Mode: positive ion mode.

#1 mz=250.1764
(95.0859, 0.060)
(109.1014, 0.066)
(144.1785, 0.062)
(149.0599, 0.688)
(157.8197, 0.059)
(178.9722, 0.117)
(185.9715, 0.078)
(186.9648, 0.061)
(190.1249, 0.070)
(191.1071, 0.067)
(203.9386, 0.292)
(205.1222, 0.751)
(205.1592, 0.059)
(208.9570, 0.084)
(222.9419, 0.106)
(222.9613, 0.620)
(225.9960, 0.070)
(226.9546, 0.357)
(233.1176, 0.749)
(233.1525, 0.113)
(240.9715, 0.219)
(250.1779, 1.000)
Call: Composition C13H25NNaO2+; not identified further. Another ion of the same compound would help confirm this. Much of the strong signal is not assigned to this ion. It comes off at 8.1 min.

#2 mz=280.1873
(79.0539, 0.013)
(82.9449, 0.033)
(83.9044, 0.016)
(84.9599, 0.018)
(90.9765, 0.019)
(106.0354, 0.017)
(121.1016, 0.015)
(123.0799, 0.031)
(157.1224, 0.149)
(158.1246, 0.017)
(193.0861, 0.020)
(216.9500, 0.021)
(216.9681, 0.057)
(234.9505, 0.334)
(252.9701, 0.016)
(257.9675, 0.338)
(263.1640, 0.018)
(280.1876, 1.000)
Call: Likely inorganic or metal-containing ion. It comes off at 8.1 min.

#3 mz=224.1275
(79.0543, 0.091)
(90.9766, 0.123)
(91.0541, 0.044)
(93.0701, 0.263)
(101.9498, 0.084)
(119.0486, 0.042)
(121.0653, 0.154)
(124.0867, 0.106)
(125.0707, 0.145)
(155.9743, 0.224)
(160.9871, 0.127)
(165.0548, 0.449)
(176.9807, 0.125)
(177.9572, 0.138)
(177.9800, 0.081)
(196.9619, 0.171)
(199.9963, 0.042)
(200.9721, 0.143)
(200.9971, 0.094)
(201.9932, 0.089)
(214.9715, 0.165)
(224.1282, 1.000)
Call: Ion formula probably C12H18NO3+. It comes off at 8.1 min.

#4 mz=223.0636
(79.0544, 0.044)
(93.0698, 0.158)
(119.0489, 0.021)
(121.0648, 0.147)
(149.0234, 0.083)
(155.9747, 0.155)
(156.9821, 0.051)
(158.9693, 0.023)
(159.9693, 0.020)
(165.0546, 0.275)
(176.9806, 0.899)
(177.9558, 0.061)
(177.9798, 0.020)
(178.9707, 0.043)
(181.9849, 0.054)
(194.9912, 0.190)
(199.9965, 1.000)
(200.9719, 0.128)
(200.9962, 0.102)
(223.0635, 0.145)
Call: Small ions: 121.0648 C8H9O+, 93.0698 C7H9+. It comes off at 8.1 min.

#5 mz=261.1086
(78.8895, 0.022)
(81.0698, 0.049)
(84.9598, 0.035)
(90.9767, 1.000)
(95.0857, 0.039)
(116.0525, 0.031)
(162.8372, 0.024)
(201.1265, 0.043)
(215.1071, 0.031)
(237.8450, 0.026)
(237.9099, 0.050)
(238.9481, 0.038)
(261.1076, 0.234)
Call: Likely inorganic or metal-containing ion. It comes off at 8.2 min.

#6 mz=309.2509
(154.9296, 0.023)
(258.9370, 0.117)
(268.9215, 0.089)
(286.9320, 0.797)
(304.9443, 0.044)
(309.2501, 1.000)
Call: Composition C16H34N2NaO2+; not identified further. Another ion of the same compound would help confirm this. It comes off at 8.2 min.

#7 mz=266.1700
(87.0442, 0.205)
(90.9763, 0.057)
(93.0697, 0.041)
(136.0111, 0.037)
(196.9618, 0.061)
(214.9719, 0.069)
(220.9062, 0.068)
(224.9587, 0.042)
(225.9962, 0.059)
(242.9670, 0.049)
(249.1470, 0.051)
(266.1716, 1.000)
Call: Small ions: 93.0697 C7H9+, 87.0442 C4H7O2+. It comes off at 8.2 min.

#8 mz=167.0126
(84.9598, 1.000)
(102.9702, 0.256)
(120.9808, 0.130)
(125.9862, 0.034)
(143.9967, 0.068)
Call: Likely inorganic or metal-containing ion. It comes off at 8.3 min.

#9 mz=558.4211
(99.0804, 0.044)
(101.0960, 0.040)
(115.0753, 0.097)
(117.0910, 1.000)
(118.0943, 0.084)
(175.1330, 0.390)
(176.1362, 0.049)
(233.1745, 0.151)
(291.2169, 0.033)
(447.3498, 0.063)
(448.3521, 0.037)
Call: [M+NH4]+ of C27H56O10; best candidate, uncertain: PPG (9), CC(O)COC(C)COC(C)COC(C)COC(C)COC(C)COC(C)COC(C)COC(C)CO. Class: Organooxygen compounds. It comes off at 8.3 min.
Chance of each structure for C27H56O10 [M+NH4]+: 67% PPG (9), CC(O)COC(C)COC(C)COC(C)COC(C)COC(C)COC(C)COC(C)COC(C)CO | 33% not listed
Assigned peaks: 99.0804 C6H11O+ | 115.0753 C6H11O2+ | 117.0910 C6H13O2+ | 175.1330 C9H19O3+ | 233.1745 C12H25O4+

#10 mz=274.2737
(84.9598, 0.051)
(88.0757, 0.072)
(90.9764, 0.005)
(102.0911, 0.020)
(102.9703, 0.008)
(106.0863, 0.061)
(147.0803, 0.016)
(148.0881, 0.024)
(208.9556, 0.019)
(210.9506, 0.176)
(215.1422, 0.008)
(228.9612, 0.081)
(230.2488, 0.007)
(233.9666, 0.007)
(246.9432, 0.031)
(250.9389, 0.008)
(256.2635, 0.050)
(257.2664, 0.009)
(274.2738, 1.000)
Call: Composition C16H36NO2+; not identified further. It comes off at 8.3 min.

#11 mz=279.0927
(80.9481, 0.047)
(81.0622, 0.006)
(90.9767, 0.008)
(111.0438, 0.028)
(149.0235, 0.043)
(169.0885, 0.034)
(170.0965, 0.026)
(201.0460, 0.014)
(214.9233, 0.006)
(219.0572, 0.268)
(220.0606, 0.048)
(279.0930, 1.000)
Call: Ion formula probably C18H16OP+. It comes off at 8.3 min.

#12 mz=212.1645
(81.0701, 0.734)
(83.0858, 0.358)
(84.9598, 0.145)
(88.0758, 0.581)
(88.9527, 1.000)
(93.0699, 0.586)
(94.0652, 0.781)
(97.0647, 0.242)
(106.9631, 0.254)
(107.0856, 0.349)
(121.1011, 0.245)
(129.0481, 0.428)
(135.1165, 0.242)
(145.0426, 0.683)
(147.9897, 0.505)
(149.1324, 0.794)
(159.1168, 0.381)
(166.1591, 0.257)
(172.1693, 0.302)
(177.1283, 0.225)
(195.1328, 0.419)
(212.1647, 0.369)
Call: Composition C12H22NO2+; not identified further. It comes off at 8.3 min.
Chance of each structure for C12H21NO2 [M+H]+: 10% azacyclotridecane-2,13-dione, O=C1CCCCCCCCCCC(=O)N1 | 90% not listed
Assigned peaks: 81.0701 C6H9+ loss of C6H13NO2 | 83.0858 C6H11+ loss of C6H11NO2 | 88.0758 C4H10NO+ loss of C8H12O | 93.0699 C7H9+ loss of C5H13NO2 | 94.0652 C6H8N+ loss of C6H14O2 | 97.0647 C6H9O+ loss of C6H13NO | 107.0856 C8H11+ loss of C4H11NO2 | 121.1011 C9H13+ loss of C3H9NO2 | 135.1165 C10H15+ loss of C2H7NO2 | 149.1324 C11H17+ loss of CH5NO2 | 159.1168 C12H15+ loss of 2 H2O + NH3 | 166.1591 C11H20N+ loss of CH2O2 | 177.1283 C12H17O+ loss of H2O + NH3 | 212.1647 C12H22NO2+ precursor

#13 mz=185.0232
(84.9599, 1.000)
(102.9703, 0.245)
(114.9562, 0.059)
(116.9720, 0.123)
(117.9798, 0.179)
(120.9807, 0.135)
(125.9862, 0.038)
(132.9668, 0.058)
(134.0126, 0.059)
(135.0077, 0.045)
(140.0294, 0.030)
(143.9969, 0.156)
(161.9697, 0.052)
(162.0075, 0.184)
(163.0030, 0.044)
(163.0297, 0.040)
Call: Reads as calcium adduct ion (CaC5H9N2O3+). A better scan would help confirm this. It comes off at 8.4 min.

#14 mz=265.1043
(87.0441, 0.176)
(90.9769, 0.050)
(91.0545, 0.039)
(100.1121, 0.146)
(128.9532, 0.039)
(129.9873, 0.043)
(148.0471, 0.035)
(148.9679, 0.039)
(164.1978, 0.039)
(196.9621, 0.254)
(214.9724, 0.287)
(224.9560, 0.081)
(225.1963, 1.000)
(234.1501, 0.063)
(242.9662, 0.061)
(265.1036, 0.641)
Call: Small ions: 100.1121 C6H14N+, 87.0441 C4H7O2+. It comes off at 8.4 min.

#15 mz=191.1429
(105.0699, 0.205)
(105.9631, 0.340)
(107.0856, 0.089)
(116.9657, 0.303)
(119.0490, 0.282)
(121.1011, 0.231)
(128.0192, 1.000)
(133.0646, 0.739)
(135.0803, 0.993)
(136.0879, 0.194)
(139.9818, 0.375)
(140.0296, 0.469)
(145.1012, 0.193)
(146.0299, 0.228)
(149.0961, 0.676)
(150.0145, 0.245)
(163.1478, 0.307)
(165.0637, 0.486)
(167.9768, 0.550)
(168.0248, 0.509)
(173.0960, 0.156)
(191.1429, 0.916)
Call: Composition C13H19O+; not identified further. It comes off at 8.5 min.

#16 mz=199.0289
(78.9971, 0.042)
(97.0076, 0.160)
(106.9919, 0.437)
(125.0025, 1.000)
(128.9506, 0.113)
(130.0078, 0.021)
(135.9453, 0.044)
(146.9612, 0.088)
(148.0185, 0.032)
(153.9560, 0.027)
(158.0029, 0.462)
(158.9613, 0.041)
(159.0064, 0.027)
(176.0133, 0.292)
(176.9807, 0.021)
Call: Likely inorganic or metal-containing ion. A better scan would help confirm this. It comes off at 8.5 min.

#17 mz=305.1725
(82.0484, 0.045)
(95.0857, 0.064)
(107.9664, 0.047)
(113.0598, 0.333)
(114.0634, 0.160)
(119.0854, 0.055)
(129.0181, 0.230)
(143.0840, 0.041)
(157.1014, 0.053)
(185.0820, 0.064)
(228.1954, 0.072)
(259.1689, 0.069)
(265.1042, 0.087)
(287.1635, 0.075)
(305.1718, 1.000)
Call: Neutral losses: H2O to 287.1635. Small ions: 119.0854 C9H11+, 113.0598 C6H9O2+, 95.0857 C7H11+. It comes off at 8.5 min.

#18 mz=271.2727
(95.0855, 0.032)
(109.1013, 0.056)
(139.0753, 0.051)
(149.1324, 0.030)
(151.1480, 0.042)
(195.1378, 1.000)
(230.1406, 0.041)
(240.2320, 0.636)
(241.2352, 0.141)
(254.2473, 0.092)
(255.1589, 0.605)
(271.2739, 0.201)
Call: Composition C16H35N2O+; not identified further. Much of the strong signal is not assigned to this ion. It comes off at 8.5 min.

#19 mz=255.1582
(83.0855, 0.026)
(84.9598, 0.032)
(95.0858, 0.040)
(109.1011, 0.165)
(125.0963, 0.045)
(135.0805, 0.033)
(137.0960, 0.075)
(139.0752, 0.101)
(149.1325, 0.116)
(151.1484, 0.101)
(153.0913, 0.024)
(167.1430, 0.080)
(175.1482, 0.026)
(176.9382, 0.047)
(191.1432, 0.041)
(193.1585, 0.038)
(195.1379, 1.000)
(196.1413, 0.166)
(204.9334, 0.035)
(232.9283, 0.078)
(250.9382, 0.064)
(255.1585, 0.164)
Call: Ion C14H23O4+, likely [M+H]+ of C14H22O4; structure open. It comes off at 8.5 min.
Assigned peaks: 95.0858 C7H11+ loss of C7H12O4 | 109.1011 C8H13+ loss of C6H10O4 | 125.0963 C8H13O+ loss of C6H10O3 | 137.0960 C9H13O+ loss of C5H10O3 | 139.0752 C8H11O2+ loss of C6H12O2 | 149.1325 C11H17+ loss of C3H6O4 | 151.1484 C11H19+ loss of C3H4O4 | 167.1430 C11H19O+ loss of C3H4O3 | 191.1432 C13H19O+ loss of CH2O2 + H2O | 195.1379 C12H19O2+ loss of C2H4O2 | 255.1585 C14H23O4+ precursor

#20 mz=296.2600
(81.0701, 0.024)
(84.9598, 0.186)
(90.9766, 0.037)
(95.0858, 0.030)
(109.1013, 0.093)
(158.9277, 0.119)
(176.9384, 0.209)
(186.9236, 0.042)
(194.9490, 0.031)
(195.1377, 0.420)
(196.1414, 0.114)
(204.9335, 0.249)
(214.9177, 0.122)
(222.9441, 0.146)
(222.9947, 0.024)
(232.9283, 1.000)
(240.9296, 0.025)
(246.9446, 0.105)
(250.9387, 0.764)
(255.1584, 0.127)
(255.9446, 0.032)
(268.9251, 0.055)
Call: Likely inorganic or metal-containing ion. It comes off at 8.5 min.

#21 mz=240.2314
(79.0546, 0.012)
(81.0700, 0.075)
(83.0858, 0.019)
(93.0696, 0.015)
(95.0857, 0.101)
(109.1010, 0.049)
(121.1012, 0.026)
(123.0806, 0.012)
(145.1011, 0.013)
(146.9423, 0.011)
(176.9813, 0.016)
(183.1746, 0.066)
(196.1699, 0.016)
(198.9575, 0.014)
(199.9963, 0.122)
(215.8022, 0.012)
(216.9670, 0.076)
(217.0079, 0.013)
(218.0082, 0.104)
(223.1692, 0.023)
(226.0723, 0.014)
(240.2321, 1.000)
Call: Ion formula probably C15H30NO+. A better scan would help confirm this. It comes off at 8.5 min.

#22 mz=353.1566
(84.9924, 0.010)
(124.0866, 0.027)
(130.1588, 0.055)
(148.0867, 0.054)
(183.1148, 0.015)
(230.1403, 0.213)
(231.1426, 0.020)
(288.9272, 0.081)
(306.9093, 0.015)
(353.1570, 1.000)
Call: Ion formula probably C16H26NaO7+. Another ion of the same compound would help confirm this. It comes off at 8.5 min.

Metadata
Source given for the study: environmental samples
Mass spectrometer: Q Exactive
Preparation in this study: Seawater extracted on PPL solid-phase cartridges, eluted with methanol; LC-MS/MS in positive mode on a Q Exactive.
Run details: method: positive mode; extract: PPL solid-phase extraction; material: seawater dissolved organic matter
Data set: Marine DOM Hawaii K-Bay Survey
